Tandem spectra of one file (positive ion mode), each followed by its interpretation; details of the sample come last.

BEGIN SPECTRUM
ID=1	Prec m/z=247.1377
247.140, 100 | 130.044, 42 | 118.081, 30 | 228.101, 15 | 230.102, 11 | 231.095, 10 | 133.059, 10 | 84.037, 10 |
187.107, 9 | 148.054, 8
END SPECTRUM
Best ion formula, uncertain: C9H19N4O4+. A better scan would help confirm this. Eluted at 20 s.

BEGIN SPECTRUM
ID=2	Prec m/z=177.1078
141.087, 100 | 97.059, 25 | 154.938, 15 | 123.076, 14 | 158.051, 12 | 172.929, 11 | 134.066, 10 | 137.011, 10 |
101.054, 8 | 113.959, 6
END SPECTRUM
Precursor loses 2 H2O to 141.087, 3 H2O to 123.076. No formula scored well. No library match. Eluted at 66 s.

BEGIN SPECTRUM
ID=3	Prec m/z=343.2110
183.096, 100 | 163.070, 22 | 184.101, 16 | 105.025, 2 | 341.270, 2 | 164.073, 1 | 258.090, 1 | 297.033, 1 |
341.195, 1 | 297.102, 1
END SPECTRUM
Ion formula C16H32NaO6+; adduct and structure open. A better scan would help confirm this. Much of the strong signal is not assigned to this ion. Eluted at 91 s.

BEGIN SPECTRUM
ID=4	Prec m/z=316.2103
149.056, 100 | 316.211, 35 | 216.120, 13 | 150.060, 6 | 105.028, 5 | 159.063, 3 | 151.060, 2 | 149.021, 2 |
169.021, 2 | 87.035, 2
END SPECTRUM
Ion formula C16H30NO5+; adduct and structure open. A better scan would help confirm this. Much of the strong signal is not assigned to this ion. Eluted at 126 s.

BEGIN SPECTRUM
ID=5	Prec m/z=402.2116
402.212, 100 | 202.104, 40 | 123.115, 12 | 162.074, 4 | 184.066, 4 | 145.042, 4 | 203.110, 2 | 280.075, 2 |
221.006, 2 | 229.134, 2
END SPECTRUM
Ion formula C19H32NO8+; adduct and structure open. A better scan would help confirm this. Eluted at 134 s.

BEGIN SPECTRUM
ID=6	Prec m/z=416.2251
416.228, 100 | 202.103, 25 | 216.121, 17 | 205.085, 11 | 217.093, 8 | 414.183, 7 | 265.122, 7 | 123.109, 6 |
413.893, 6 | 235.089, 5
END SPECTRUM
Best ion formula, uncertain: C20H34NO8+. A better scan would help confirm this. Eluted at 150 s.

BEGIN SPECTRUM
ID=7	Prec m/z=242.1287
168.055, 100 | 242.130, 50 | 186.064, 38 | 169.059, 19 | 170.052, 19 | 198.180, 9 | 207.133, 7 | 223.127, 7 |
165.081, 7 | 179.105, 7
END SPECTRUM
Best ion formula, uncertain: C14H16N3O+. Confidence 0.54. Eluted at 171 s.
Assigned peaks: 168.055: C10H6N3+ (C4H10O lost); 186.064: C10H8N3O+ (C4H8 lost); 242.130: C14H16N3O+ (precursor)

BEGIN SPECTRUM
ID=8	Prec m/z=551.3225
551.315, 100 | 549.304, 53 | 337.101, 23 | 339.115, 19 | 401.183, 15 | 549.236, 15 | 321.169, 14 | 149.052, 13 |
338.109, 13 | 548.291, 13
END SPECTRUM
Best ion formula, uncertain: C30H47O9+. A better scan would help confirm this. Eluted at 193 s.

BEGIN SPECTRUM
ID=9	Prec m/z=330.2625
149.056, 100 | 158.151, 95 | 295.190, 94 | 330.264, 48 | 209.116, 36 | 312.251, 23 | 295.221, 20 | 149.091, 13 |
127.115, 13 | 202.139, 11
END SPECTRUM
Best ion formula, uncertain: C18H36NO4+. A better scan would help confirm this. Much of the strong signal is not assigned to this ion. Eluted at 196 s.

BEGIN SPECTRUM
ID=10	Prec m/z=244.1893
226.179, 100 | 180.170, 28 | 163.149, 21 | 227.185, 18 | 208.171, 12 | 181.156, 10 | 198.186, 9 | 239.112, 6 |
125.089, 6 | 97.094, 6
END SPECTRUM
[M+H]+ of C13H25NO3; probably N-Undecanoylglycine, CCCCCCCCCCC(=O)NCC(=O)O or a near isomer. Confidence 0.79. Eluted at 200 s.
Assigned peaks: 163.149: C12H19+ (CH7NO3 lost); 181.156: C12H21O+ (CH5NO2 lost); 198.186: C12H24NO+ (CH2O2 lost); 208.171: C13H22NO+ (2 H2O lost); 226.179: C13H24NO2+ (H2O lost)
Ranked candidates for C13H25NO3 [M+H]+: 0.79 N-Undecanoylglycine, CCCCCCCCCCC(=O)NCC(=O)O; 0.21 other

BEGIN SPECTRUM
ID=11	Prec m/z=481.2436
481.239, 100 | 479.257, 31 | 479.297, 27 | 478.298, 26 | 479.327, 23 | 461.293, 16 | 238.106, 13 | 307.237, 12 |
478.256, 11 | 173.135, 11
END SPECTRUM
Best ion formula, uncertain: C25H37O9+. This ion alone may not settle the call. Eluted at 222 s.

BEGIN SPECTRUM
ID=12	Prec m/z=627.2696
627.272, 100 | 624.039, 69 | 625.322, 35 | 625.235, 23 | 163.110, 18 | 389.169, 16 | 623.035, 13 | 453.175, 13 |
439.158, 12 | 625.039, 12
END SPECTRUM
Best ion formula, uncertain: C36H39N2O8+. This ion alone may not settle the call. Eluted at 233 s.

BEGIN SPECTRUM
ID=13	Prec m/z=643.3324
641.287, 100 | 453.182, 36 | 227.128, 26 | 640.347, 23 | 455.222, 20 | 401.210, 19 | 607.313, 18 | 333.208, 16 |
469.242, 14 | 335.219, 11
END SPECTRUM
Precursor loses 2 H2O to 607.313. No formula scored well. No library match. Eluted at 238 s.

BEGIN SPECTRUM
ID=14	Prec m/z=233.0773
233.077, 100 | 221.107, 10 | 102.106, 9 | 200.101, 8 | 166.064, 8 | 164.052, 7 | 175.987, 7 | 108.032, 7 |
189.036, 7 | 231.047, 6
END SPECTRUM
Best ion formula, uncertain: C11H14NaO4+. May be an in-source fragment. Eluted at 257 s.

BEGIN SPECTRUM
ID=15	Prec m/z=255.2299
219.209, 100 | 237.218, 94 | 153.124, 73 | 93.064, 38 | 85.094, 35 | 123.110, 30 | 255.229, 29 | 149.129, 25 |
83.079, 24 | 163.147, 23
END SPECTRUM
Best ion formula, uncertain: C16H31O2+. Much of the strong signal is not assigned to this ion. Eluted at 260 s.

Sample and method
Sample origin: Homo sapiens
Instrument: maXis
Clinical group: healthy
Material: skin
Title: DrugMetabolism
Keywords: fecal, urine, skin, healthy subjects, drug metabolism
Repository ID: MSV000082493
